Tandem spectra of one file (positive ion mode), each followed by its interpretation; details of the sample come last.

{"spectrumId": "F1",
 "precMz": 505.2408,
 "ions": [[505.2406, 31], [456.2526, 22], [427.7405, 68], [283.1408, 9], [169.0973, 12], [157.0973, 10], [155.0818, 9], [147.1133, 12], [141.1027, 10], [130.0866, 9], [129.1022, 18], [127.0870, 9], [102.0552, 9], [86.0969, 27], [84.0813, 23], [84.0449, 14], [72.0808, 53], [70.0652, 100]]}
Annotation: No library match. No formula scored well. Fragments with one fitting formula: 86.0969 C5H12N+, 72.0808 C4H10N+, 70.0652 C4H8N+. Commonly read as 86.0969 (leucine or isoleucine immonium), 70.0652 (proline immonium), though other structures fit. The spectrum may be mixed. It comes off at 333 s. Energy setting: 30.

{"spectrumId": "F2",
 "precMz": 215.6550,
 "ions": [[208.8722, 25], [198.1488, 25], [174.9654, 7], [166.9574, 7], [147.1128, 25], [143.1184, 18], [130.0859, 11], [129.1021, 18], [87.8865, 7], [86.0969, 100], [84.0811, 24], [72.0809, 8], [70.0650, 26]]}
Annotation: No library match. No formula scored well. It comes off at 337 s. Energy setting: 30.

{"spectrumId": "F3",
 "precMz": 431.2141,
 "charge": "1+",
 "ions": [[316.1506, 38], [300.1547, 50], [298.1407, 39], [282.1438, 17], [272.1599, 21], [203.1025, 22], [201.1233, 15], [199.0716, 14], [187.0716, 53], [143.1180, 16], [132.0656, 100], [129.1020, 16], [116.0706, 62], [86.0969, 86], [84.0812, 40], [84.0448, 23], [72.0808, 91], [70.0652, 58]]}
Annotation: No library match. Tentative formulas, best first: C18H31N4O8+ 0.19. Fragments with one fitting formula: 132.0656 C5H10NO3+, 86.0969 C5H12N+, 72.0808 C4H10N+. Commonly read as 86.0969 (leucine or isoleucine immonium), though other structures fit. It comes off at 292 s. Energy setting: 30.

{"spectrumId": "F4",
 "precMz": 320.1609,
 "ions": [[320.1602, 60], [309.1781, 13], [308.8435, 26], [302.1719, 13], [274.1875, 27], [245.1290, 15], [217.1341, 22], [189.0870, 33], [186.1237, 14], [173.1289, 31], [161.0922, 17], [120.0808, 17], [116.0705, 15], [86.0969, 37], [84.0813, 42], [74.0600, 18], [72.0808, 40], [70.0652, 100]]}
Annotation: Ion formula probably C16H22N3O4+. The call may need more than this one scan. It comes off at 295 s. Energy setting: 30.
Chance of each structure for C16H21N3O4 [M+H]+: 0.46 Pro-Gly-Phe, O=C(CNC(=O)C1CCCN1)NC(Cc1ccccc1)C(=O)O; 0.54 not listed

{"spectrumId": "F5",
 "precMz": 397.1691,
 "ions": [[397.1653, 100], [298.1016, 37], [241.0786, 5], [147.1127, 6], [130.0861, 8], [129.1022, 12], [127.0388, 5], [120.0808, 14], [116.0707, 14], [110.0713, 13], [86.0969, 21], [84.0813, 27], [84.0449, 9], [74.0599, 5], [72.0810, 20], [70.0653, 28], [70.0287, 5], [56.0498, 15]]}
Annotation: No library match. No formula scored well. Fragments with one fitting formula: 86.0969 C5H12N+, 84.0813 C5H10N+, 70.0653 C4H8N+. Commonly read as 86.0969 (leucine or isoleucine immonium), 84.0813 (lysine or pipecolate immonium), 70.0653 (proline immonium), though other structures fit. It comes off at 306 s. Energy setting: 30.

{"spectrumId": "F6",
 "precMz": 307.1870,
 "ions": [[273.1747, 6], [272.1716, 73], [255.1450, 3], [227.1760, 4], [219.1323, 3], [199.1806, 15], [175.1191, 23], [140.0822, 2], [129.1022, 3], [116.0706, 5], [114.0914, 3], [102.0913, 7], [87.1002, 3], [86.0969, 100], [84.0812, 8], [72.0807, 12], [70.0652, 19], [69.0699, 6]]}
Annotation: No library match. No formula scored well. Fragments with one fitting formula: 86.0969 C5H12N+, 72.0807 C4H10N+, 70.0652 C4H8N+. Commonly read as 86.0969 (leucine or isoleucine immonium), 70.0652 (proline immonium), though other structures fit. It comes off at 326 s. Energy setting: 30.

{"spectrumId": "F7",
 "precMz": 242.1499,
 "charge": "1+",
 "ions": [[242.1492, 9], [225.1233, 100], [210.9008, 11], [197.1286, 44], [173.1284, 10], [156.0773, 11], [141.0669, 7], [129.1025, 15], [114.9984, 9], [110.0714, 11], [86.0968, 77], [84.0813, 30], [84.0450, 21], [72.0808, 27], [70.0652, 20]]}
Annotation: Tentatively CC(C)CC1NC(=O)C(CCC(N)=O)NC1=O or a related isomer (C11H19N3O3, [M+H]+). Class: Carboxylic acids and derivatives. It comes off at 301 s. Energy setting: 30.
Chance of each structure for C11H19N3O3 [M+H]+: 0.31 CC(C)CC1NC(=O)C(CCC(N)=O)NC1=O; 0.04 3-(5-butan-2-yl-3,6-dioxopiperazin-2-yl)propanamide, CCC(C)C1NC(=O)C(CCC(N)=O)NC1=O (in silico); 0.65 not listed

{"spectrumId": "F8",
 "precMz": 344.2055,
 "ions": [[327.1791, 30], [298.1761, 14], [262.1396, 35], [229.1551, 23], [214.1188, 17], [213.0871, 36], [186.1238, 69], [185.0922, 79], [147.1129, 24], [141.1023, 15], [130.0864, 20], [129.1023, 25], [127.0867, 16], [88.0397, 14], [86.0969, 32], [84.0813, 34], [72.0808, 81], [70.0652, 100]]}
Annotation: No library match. Tentative formulas, best first: C16H27N5NaO2+ 0.18. Fragments with one fitting formula: 84.0813 C5H10N+, 72.0808 C4H10N+, 70.0652 C4H8N+. Commonly read as 84.0813 (lysine or pipecolate immonium), 70.0652 (proline immonium), though other structures fit. The spectrum may be mixed. It comes off at 331 s. Energy setting: 30.

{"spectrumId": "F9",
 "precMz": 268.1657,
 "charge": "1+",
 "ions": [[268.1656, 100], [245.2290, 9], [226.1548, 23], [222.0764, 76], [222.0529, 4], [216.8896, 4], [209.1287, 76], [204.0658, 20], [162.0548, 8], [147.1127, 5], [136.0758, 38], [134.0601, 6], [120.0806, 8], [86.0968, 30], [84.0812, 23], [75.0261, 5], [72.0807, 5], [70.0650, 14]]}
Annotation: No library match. No formula scored well. Neutral losses: C2H2O to 226.1548. Fragments with one fitting formula: 136.0758 C8H10NO+, 86.0968 C5H12N+, 84.0812 C5H10N+. Commonly read as 136.0758 (tyrosine immonium), 86.0968 (leucine or isoleucine immonium), 84.0812 (lysine or pipecolate immonium), though other structures fit. It comes off at 283 s. Energy setting: 30.

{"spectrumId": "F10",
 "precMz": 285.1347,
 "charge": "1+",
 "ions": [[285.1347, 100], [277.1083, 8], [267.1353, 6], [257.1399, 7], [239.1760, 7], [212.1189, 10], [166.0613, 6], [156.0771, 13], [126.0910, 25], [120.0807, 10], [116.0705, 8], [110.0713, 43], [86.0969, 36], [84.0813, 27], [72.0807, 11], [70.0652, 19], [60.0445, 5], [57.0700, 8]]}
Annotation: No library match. No formula scored well. Neutral losses: CO to 257.1399. Fragments with one fitting formula: 110.0713 C5H8N3+, 86.0969 C5H12N+, 84.0813 C5H10N+. Commonly read as 110.0713 (histidine immonium), 86.0969 (leucine or isoleucine immonium), 84.0813 (lysine or pipecolate immonium), though other structures fit. It comes off at 266 s. Energy setting: 30.

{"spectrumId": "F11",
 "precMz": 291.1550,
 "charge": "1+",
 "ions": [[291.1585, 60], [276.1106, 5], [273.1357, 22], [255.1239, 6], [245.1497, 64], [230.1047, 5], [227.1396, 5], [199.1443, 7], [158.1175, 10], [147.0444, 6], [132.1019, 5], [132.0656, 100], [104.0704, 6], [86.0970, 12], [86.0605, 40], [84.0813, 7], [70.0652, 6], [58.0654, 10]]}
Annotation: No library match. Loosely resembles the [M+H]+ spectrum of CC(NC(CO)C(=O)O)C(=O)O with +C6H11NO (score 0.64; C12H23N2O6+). Tentative formulas, best first: C12H23N2O6+ 0.89. The first would be C12H22N2O6 as [M+H]+. Neutral losses: CH2O2 to 245.1497. Fragments with one fitting formula: 132.0656 C5H10NO3+, 86.0970 C5H12N+, 86.0605 C4H8NO+. It comes off at 300 s. Energy setting: 30.

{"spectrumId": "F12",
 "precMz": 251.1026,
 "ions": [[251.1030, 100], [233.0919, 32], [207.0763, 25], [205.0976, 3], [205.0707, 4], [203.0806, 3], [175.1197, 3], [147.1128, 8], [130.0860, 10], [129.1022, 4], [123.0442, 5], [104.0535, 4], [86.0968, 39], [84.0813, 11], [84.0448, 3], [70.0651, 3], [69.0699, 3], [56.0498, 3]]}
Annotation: Composition C12H15N2O4+; not identified further. The spectrum may be mixed. It comes off at 309 s. Energy setting: 30.

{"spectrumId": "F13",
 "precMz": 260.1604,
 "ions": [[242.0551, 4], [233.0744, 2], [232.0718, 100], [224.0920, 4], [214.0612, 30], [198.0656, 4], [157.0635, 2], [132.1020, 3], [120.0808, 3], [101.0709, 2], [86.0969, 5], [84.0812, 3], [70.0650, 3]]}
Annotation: Ion formula probably C11H22N3O4+. The call may need more than this one scan. It comes off at 273 s. Energy setting: 30.

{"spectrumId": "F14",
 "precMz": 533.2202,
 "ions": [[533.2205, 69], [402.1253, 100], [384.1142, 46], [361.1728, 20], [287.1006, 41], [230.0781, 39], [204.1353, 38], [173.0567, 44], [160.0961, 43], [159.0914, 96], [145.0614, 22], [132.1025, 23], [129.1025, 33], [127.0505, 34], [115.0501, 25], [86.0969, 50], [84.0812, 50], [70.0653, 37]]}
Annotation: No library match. Tentative formulas, best first: C20H33N6O11+ 0.08. Fragments with one fitting formula: 159.0914 C10H11N2+, 86.0969 C5H12N+, 84.0812 C5H10N+. Commonly read as 159.0914 (tryptophan immonium), 84.0812 (lysine or pipecolate immonium), though other structures fit. The spectrum may be mixed. It comes off at 267 s. Energy setting: 30.

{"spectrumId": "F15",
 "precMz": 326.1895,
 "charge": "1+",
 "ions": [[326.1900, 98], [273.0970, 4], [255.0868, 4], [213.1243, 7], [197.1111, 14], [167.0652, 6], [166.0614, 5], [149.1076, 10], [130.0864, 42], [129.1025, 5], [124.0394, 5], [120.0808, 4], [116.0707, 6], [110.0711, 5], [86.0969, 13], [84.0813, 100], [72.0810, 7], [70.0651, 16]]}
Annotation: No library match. Tentative formulas, best first: C16H28N3O2S+ 0.65. The first would be C16H27N3O2S as [M+H]+. Fragments with one fitting formula: 130.0864 C6H12NO2+, 84.0813 C5H10N+, 70.0651 C4H8N+. Commonly read as 84.0813 (lysine or pipecolate immonium), 70.0651 (proline immonium), though other structures fit. It comes off at 297 s. Energy setting: 30.

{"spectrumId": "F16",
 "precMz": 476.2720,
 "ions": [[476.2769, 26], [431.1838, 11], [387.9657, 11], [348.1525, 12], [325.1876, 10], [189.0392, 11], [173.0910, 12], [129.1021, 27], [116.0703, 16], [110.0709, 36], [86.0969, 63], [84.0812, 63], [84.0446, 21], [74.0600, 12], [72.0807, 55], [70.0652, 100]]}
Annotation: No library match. Tentative formulas, best first: C20H38N5O8+ 0.09. Fragments with one fitting formula: 86.0969 C5H12N+, 84.0812 C5H10N+, 70.0652 C4H8N+. Commonly read as 86.0969 (leucine or isoleucine immonium), 84.0812 (lysine or pipecolate immonium), 70.0652 (proline immonium), though other structures fit. It comes off at 333 s. Energy setting: 30.

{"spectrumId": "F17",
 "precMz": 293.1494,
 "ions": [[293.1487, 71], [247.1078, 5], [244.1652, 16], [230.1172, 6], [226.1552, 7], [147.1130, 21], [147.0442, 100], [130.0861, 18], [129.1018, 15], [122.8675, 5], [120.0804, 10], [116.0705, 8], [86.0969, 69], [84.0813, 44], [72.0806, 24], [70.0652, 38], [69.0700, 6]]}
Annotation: Ion formula probably C15H21N2O4+. The call may need more than this one scan. It comes off at 306 s. Energy setting: 30.

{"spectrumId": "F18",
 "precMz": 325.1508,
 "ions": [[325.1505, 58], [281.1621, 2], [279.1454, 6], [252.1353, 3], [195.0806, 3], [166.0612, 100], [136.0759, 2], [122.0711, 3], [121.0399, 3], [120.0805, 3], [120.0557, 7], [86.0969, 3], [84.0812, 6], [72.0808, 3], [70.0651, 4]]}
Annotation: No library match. Tentative formulas, best first: C14H21N4O5+ 0.87. The first would be C14H20N4O5 as [M+H]+. Fragments with one fitting formula: 120.0557 C6H6N3+, 84.0812 C5H10N+. It comes off at 284 s. Energy setting: 30.

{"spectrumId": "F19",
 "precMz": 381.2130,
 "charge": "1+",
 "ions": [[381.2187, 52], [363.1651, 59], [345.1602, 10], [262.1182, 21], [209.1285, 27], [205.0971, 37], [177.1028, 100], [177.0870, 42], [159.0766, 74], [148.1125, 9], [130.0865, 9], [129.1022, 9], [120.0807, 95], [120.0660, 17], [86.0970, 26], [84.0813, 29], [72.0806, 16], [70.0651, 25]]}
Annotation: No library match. No formula scored well. Fragments with one fitting formula: 159.0766 C6H11N2O3+, 120.0807 C8H10N+, 84.0813 C5H10N+. Commonly read as 120.0807 (phenylalanine immonium), 84.0813 (lysine or pipecolate immonium), though other structures fit. It comes off at 307 s. Energy setting: 30.

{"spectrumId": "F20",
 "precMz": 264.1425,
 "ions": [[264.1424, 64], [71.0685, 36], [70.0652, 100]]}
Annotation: Composition C14H19N2O3+; not identified further. The selected precursor is its M+1 isotope peak. It comes off at 326 s. Energy setting: 30.

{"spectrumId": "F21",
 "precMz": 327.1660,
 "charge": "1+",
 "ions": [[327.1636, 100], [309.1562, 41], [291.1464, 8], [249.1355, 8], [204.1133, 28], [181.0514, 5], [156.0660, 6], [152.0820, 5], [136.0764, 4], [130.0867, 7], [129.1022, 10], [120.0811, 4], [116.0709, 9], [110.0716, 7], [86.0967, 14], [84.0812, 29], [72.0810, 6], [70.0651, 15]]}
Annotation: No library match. Tentative formulas, best first: C14H23N4O5+ 0.76. The first would be C14H22N4O5 as [M+H]+. Neutral losses: H2O to 309.1562. Fragments with one fitting formula: 86.0967 C5H12N+, 84.0812 C5H10N+, 70.0651 C4H8N+. Commonly read as 86.0967 (leucine or isoleucine immonium), 84.0812 (lysine or pipecolate immonium), 70.0651 (proline immonium), though other structures fit. It comes off at 276 s. Energy setting: 30.

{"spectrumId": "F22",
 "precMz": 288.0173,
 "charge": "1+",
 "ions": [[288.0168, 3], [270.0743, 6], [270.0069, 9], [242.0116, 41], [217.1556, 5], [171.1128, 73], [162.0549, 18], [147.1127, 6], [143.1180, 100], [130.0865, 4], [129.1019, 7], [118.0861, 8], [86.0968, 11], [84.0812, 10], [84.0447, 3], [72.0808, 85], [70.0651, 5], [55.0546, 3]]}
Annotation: Ion formula probably C10H10NO7S+. The call may need more than this one scan. Much of the strong signal is not assigned to this ion. The spectrum may be mixed. It comes off at 286 s. Energy setting: 30.

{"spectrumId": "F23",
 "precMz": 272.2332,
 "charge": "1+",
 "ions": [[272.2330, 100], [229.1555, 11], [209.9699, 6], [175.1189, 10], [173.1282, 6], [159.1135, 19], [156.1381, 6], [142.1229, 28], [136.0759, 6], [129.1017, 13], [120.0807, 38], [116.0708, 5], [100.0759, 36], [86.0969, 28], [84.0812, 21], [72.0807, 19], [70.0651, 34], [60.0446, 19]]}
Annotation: C14H30N3O2+; most likely C14H29N3O2 as [M+H]+. No structure assigned. It comes off at 316 s. Energy setting: 30.

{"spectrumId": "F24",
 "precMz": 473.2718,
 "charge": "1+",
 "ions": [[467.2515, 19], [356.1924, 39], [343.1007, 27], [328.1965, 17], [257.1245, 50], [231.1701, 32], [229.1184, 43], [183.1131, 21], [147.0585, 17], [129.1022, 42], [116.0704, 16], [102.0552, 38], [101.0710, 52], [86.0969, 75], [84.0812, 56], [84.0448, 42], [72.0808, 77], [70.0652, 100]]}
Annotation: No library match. Tentative formulas, best first: C20H37N6O7+ 0.48. Fragments with one fitting formula: 86.0969 C5H12N+, 72.0808 C4H10N+, 70.0652 C4H8N+. Commonly read as 86.0969 (leucine or isoleucine immonium), 70.0652 (proline immonium), though other structures fit. The spectrum may be mixed. It comes off at 315 s. Energy setting: 30.

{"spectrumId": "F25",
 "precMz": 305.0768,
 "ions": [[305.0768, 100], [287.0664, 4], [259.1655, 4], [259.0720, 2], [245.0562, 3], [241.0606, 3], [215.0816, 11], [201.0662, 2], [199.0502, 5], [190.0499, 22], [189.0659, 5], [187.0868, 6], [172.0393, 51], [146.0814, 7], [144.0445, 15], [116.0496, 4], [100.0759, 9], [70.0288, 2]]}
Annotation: Tentatively 2-(2-oxo-1,2-dihydroquinoline-4-carboxamido)succinic acid, O=C(O)CC(NC(=O)c1cc(O)nc2ccccc12)C(=O)O or a related isomer (C14H12N2O6, [M+H]+). Class: Carboxylic acids and derivatives. It comes off at 315 s. Energy setting: 30.
Chance of each structure for C14H12N2O6 [M+H]+: 0.30 2-(2-oxo-1,2-dihydroquinoline-4-carboxamido)succinic acid, O=C(O)CC(NC(=O)c1cc(O)nc2ccccc12)C(=O)O; 0.70 not listed

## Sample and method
Mass spectrometer: Thermo Q Exactive Orbitrap
Preparation in this study: Intestinal contents lysed in acetonitrile/methanol/ammonium bicarbonate, proteins precipitated with methanol, dried and reconstituted; RPLC positive mode on Hypersil Gold C18, Q Exactive HF Orbitrap, 30 min gradient.
Sample metadata: run type: pooled QC; material: Feces; chromatography: Reversed phase; Thermo Hypersil GOLD aQ (100 x 2.1mm,1.9um)
Project: An anaerobic pathogen operates oxidative metabolism to colonize the inflamed intestine
Repository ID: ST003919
